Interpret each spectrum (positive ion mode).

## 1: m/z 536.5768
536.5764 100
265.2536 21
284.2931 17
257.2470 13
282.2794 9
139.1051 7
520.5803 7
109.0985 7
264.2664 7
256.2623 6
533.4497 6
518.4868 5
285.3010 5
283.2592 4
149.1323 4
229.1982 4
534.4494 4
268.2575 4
Tentative composition C36H74NO+. Retention time: 704 s.

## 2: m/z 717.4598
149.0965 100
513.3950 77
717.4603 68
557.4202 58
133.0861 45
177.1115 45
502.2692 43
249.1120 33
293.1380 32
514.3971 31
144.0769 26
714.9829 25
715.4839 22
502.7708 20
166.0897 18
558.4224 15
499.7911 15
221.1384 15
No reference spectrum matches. Formula: undetermined. By mass alone: 149.0965 C10H13O+, 133.0861 C6H13O3+. Commonly read as 133.0861 (polyethylene glycol unit), though other structures fit. Retention time: 730 s.

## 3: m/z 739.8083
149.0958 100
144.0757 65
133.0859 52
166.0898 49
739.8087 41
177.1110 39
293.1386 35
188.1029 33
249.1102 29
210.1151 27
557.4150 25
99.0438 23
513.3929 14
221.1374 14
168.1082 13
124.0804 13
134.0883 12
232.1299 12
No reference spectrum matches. Formula: undetermined. By mass alone: 144.0757 C5H10N3O2+, 133.0859 C6H13O3+. Commonly read as 133.0859 (polyethylene glycol unit), though other structures fit. Retention time: 706 s.

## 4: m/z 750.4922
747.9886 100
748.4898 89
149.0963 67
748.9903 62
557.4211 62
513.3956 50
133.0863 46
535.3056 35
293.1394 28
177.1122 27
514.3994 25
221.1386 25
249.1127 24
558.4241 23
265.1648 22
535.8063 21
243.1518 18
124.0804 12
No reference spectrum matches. Formula: undetermined. By mass alone: 149.0963 C10H13O+, 133.0863 C6H13O3+. Commonly read as 133.0863 (polyethylene glycol unit), though other structures fit. Retention time: 729 s.

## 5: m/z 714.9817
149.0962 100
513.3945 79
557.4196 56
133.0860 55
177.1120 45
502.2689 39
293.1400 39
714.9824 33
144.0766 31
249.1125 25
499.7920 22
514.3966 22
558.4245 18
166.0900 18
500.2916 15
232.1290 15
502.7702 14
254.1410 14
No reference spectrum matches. Formula: undetermined. By mass alone: 149.0962 C10H13O+, 133.0860 C6H13O3+. Commonly read as 133.0860 (polyethylene glycol unit), though other structures fit. Retention time: 731 s.

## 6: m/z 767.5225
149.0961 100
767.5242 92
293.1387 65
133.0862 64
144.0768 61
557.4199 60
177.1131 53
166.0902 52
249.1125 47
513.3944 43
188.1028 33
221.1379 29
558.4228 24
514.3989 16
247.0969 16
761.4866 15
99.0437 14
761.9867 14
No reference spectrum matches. Formula: undetermined. By mass alone: 149.0961 C10H13O+, 133.0862 C6H13O3+. Commonly read as 133.0862 (polyethylene glycol unit), though other structures fit. Retention time: 729 s.

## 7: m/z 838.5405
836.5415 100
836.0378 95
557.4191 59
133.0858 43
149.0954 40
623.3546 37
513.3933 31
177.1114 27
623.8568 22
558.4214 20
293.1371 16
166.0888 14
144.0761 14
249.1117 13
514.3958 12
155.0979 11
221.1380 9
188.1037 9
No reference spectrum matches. Formula: undetermined. By mass alone: 144.0761 C5H10N3O2+, 133.0858 C6H13O3+. Commonly read as 133.0858 (polyethylene glycol unit), though other structures fit. Retention time: 722 s.

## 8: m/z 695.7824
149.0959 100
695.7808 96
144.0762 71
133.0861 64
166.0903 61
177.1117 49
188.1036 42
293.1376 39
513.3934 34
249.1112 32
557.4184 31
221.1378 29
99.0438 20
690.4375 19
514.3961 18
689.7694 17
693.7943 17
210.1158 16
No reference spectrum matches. Formula: undetermined. By mass alone: 144.0762 C5H10N3O2+, 133.0861 C6H13O3+. Commonly read as 133.0861 (polyethylene glycol unit), though other structures fit. Retention time: 710 s.

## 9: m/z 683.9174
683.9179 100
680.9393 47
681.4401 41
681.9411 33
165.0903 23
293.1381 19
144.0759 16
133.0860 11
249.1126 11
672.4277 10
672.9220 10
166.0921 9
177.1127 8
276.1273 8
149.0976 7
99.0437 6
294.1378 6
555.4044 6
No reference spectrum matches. Formula: undetermined. By mass alone: 144.0759 C5H10N3O2+, 133.0860 C6H13O3+. Commonly read as 133.0860 (polyethylene glycol unit), though other structures fit. Retention time: 701 s.

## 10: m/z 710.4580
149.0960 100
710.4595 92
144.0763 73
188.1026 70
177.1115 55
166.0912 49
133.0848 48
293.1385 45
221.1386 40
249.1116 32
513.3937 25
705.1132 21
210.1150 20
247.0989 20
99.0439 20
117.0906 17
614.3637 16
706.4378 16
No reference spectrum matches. Formula: undetermined. By mass alone: 149.0960 C10H13O+, 144.0763 C5H10N3O2+. Retention time: 708 s.

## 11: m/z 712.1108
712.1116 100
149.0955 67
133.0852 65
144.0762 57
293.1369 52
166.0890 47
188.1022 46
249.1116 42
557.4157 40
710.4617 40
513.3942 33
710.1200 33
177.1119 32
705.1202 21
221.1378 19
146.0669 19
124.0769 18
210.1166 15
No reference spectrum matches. Formula: undetermined. By mass alone: 144.0762 C5H10N3O2+. Retention time: 708 s.

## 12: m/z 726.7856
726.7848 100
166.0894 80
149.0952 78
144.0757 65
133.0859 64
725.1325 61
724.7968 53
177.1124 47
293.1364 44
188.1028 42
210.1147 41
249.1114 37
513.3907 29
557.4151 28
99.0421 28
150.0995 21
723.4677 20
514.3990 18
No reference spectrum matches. Formula: undetermined. By mass alone: 144.0757 C5H10N3O2+, 133.0859 C6H13O3+. Commonly read as 133.0859 (polyethylene glycol unit), though other structures fit. Retention time: 707 s.

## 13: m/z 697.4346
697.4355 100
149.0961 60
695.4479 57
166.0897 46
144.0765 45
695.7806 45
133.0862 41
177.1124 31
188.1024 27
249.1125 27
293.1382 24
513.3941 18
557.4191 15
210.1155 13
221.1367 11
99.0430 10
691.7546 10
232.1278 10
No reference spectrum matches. Formula: undetermined. By mass alone: 149.0961 C10H13O+, 133.0862 C6H13O3+. Commonly read as 133.0862 (polyethylene glycol unit), though other structures fit. Retention time: 710 s.

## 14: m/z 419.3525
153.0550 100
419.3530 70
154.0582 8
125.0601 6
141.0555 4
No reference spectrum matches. Formula: undetermined. By mass alone: 153.0550 C8H9O3+, 125.0601 C7H9O2+. Retention time: 729 s.

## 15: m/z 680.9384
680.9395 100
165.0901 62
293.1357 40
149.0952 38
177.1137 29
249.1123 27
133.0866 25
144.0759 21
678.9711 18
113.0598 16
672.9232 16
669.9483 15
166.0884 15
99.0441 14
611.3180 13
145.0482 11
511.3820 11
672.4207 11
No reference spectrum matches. Formula: undetermined. By mass alone: 144.0759 C5H10N3O2+, 133.0866 C6H13O3+, 113.0598 C6H9O2+, 99.0441 C5H7O2+. Commonly read as 133.0866 (polyethylene glycol unit), though other structures fit. Retention time: 700 s.

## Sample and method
Organism: Homo sapiens
Instrument: maXis
Study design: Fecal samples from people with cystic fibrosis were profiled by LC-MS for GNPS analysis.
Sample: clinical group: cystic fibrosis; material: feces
Data set: CF Fecal study
